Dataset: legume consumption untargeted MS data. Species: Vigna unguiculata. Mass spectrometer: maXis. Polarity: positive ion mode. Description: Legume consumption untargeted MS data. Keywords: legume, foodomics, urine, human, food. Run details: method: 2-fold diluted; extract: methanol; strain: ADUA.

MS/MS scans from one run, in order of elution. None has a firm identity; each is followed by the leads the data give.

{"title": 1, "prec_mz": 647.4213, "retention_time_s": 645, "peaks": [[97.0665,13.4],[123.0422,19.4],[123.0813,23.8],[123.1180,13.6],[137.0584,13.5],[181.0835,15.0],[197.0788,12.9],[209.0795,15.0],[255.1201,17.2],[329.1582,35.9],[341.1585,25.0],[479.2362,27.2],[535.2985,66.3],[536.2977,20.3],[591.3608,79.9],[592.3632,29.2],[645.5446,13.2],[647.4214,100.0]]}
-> Neutral losses: C4H8 to 591.3608. By mass alone: 123.1180 C9H15+.

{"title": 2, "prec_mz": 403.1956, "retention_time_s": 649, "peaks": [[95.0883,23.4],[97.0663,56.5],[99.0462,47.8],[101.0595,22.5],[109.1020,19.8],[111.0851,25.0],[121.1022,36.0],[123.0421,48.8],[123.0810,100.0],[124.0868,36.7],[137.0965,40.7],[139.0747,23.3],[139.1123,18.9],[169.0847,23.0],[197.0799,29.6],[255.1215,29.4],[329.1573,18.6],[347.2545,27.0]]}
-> By mass alone: 109.1020 C8H13+.

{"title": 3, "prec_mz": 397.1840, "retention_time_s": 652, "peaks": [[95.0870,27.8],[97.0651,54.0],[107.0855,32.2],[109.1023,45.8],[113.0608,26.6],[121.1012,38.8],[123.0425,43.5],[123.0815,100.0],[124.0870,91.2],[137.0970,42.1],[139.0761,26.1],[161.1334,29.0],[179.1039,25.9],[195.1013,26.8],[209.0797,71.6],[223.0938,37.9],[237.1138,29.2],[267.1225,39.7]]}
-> By mass alone: 161.1334 C12H17+, 124.0870 C6H10N3+, 113.0608 C6H9O2+, 109.1023 C8H13+, 107.0855 C8H11+. Ranked ion formulas (unconfirmed): C18H30NaO8+ (score 0.18, explains 96%).

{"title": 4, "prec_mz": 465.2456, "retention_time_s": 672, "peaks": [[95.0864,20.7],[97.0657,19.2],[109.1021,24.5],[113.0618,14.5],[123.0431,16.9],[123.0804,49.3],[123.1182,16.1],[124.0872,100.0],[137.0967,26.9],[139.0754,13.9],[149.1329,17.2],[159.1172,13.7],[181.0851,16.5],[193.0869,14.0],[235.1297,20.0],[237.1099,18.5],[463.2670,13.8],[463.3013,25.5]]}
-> By mass alone: 159.1172 C12H15+, 149.1329 C11H17+, 124.0872 C6H10N3+, 123.1182 C9H15+, 109.1021 C8H13+, 97.0657 C6H9O+, 95.0864 C7H11+. Ranked ion formulas (unconfirmed): C21H33N6O6+ (score 0.49, explains 86%).

{"title": 5, "prec_mz": 381.1884, "retention_time_s": 683, "peaks": [[95.0859,19.1,"C7H11+"],[109.0647,19.9,"C7H9O+"],[109.1021,51.0,"C8H13+"],[115.0762,20.8,"C6H11O2+"],[119.0859,18.1,"C9H11+"],[121.0634,20.9],[121.1020,19.9],[123.0422,40.8],[123.0824,47.1],[124.0873,100.0],[135.0804,19.0,"C9H11O+"],[137.0968,43.7],[139.0774,24.8],[179.0681,24.5],[179.1076,32.7],[209.0782,55.9],[223.0943,20.6,"C10H16NaO4+"],[381.1892,27.3,"C18H30NaO7+ (precursor)"]]}
-> Best ion formula, uncertain: C18H30NaO7+. The call may need more than this one scan.

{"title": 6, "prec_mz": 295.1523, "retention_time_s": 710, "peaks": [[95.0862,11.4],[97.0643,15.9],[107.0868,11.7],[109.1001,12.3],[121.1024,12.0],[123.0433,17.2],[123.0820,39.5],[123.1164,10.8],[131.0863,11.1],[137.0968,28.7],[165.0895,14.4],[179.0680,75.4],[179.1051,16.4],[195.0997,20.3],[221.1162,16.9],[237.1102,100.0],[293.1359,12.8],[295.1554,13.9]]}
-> By mass alone: 131.0863 C10H11+, 123.1164 C9H15+, 107.0868 C8H11+, 95.0862 C7H11+. Ranked ion formulas (unconfirmed): C14H22F3O3+ (score 0.19, explains 91%).

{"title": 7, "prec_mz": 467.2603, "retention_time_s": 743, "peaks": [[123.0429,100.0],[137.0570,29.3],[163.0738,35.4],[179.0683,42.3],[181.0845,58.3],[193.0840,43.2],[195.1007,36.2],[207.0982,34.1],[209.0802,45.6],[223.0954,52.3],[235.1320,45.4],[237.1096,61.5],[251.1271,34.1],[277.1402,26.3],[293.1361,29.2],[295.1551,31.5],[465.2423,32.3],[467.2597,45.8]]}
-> No confident match or formula.

{"title": 8, "prec_mz": 311.1476, "retention_time_s": 743, "peaks": [[95.0480,11.9,"C4H8NaO+"],[121.0648,15.9],[123.0424,45.1],[123.0822,14.4],[179.0674,31.9],[181.0847,100.0],[183.0637,31.5],[195.0988,13.3],[221.1196,13.3],[223.0961,12.9],[235.1314,14.3],[237.1106,39.8],[251.0898,18.5,"C11H16NaO5+ loss of C3H8O"],[251.1254,47.2],[253.1438,32.0,"C14H21O4+ loss of H3NaO2"],[309.1309,40.5],[309.1660,36.9],[311.1484,40.0,"C14H24NaO6+ (precursor)"]]}
-> Best ion formula, uncertain: C14H24NaO6+. The call may need more than this one scan.

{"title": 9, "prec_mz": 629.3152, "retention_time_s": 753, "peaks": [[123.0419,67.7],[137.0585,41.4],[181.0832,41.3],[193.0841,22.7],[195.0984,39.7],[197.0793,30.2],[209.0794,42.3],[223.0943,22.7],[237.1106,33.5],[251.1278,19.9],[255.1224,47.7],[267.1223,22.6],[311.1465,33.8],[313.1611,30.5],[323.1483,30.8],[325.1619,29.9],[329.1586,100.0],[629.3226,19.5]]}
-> Ranked ion formulas (unconfirmed): C29H50NaO13+ (score 0.12, explains 95%).

{"title": 10, "prec_mz": 527.2466, "retention_time_s": 753, "peaks": [[123.0425,100.0],[137.0587,46.0],[177.0895,34.6],[179.0695,42.1],[181.0843,62.7],[195.1003,70.9],[197.0792,39.9],[209.0794,81.3],[235.1309,52.1],[237.1118,56.2],[251.1260,45.4],[255.1232,32.8],[265.1087,32.0,"C14H17O5+"],[267.1215,47.5],[283.1142,32.2,"C21H15O+"],[295.1537,50.9],[329.1599,38.0],[525.2977,35.8]]}
-> Best ion formula, uncertain: C24H40NaO11+. The call may need more than this one scan.

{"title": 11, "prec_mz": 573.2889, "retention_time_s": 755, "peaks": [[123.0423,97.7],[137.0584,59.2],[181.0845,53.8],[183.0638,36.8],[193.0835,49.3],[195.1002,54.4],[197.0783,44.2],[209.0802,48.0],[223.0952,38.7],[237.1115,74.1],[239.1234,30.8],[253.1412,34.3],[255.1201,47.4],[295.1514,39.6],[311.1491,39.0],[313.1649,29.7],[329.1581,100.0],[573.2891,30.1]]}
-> Ranked ion formulas (unconfirmed): C26H46NaO12+ (score 0.09, explains 92%).

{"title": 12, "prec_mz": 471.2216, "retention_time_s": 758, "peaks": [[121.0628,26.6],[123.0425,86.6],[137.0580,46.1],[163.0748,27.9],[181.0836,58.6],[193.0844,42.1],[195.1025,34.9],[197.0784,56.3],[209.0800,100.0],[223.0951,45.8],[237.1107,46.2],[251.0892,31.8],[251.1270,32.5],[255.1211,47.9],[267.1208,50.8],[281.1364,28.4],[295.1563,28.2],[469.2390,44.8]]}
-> Ranked ion formulas (unconfirmed): C21H36NaO10+ (score 0.08, explains 91%).

{"title": 13, "prec_mz": 455.2256, "retention_time_s": 765, "peaks": [[121.0617,37.2],[123.0426,100.0],[137.0580,38.7],[181.0843,41.1],[183.0632,27.1],[193.0850,49.4],[195.1006,35.8],[197.0789,46.1],[209.0788,78.0],[223.0945,38.8,"C10H16NaO4+"],[237.1107,55.5],[251.0920,29.6],[251.1275,23.2],[255.1215,25.5],[267.1208,40.9],[323.1479,31.7,"C15H24NaO6+"],[325.1650,22.1],[455.2256,35.9,"C21H36NaO9+ (precursor)"]]}
-> Ion C21H36NaO9+, likely [M+Na]+ of C21H36O9; structure open.

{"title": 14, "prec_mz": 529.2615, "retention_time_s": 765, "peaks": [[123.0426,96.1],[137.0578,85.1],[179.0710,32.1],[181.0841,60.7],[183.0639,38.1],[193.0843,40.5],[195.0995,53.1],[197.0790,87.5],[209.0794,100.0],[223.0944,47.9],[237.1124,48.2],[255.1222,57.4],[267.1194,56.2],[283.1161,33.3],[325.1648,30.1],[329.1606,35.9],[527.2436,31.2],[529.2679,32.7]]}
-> Ranked ion formulas (unconfirmed): C24H42NaO11+ (score 0.10, explains 96%).

{"title": 15, "prec_mz": 295.1530, "retention_time_s": 774, "peaks": [[121.0916,5.8],[123.0432,15.7],[137.0987,5.7],[165.0912,6.1,"C10H13O2+"],[179.0688,100.0],[180.0714,7.9],[181.0793,5.1],[195.0999,19.2],[207.0992,8.6,"C10H16NaO3+ loss of C4H8O2"],[223.0939,5.1,"C10H16NaO4+ loss of C4H8O"],[235.0952,9.7,"C11H16NaO4+ loss of C3H8O"],[235.1327,11.8],[237.1111,91.9],[238.1165,7.9],[249.1091,5.3],[293.1346,19.2],[293.1701,10.0],[295.1524,26.6]]}
-> Best ion formula, uncertain: C14H24NaO5+.
Candidates for C14H24O5 [M+Na]+, with the chance of each: 1,2-bis[(4S)-2,2-dimethyl-1,3-dioxolan-4-yl]but-3-en-2-ol, C=CC(O)(CC1COC(C)(C)O1)C1COC(C)(C)O1, p=0.16 | something else, p=0.84

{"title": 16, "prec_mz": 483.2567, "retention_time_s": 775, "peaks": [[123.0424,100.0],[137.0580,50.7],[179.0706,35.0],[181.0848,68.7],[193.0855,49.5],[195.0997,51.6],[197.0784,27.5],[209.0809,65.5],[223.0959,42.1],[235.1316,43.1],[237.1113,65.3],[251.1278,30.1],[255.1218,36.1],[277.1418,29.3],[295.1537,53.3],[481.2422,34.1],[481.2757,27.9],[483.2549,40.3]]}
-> Ranked ion formulas (unconfirmed): C23H40NaO9+ (score 0.15, explains 96%).

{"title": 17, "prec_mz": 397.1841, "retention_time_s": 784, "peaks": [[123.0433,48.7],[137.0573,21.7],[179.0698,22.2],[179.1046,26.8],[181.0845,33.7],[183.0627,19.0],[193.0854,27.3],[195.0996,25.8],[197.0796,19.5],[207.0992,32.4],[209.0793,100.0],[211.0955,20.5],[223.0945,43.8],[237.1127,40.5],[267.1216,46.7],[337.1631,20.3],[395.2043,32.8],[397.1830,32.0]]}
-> Neutral losses: C2H4O2 to 337.1631.

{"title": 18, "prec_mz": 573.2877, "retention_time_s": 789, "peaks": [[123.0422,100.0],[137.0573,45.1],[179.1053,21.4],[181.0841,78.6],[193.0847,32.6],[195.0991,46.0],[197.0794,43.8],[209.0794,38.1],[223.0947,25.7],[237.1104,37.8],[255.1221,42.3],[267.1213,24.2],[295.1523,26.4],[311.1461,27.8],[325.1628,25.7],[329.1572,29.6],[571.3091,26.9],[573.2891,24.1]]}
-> Ranked ion formulas (unconfirmed): C26H46NaO12+ (score 0.14, explains 96%).

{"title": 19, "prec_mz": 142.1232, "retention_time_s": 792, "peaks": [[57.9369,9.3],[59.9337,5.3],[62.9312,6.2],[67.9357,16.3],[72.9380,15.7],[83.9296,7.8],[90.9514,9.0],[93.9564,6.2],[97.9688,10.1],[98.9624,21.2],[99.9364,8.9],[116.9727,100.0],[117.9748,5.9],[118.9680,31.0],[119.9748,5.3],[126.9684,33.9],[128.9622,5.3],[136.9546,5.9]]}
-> Best ion formula, uncertain: C8H16NO+. Some main peaks are unassigned, so the spectrum may be mixed.

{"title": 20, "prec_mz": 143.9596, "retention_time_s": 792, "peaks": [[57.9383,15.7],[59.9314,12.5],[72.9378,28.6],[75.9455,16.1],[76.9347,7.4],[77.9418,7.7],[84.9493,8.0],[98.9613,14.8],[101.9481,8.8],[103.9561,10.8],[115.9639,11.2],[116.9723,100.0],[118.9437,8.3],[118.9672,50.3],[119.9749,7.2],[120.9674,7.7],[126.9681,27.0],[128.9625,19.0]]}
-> Reads as inorganic or metal-containing ion.

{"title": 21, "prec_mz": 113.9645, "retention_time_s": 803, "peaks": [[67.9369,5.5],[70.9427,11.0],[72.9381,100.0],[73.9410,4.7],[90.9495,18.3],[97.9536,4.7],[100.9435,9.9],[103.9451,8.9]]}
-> Reads as inorganic or metal-containing ion.

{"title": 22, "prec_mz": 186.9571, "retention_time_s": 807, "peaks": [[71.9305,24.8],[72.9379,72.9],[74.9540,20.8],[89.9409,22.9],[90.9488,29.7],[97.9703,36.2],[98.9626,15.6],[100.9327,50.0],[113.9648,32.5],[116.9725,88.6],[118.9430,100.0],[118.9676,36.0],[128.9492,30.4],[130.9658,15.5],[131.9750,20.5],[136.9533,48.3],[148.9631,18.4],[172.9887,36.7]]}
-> Reads as inorganic or metal-containing ion.

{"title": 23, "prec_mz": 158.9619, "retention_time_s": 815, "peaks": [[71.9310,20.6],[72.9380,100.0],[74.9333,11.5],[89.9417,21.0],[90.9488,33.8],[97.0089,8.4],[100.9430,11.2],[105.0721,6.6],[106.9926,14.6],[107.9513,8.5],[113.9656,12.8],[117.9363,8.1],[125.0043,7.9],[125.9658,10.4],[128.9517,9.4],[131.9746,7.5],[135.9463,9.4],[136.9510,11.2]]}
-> Reads as inorganic or metal-containing ion.
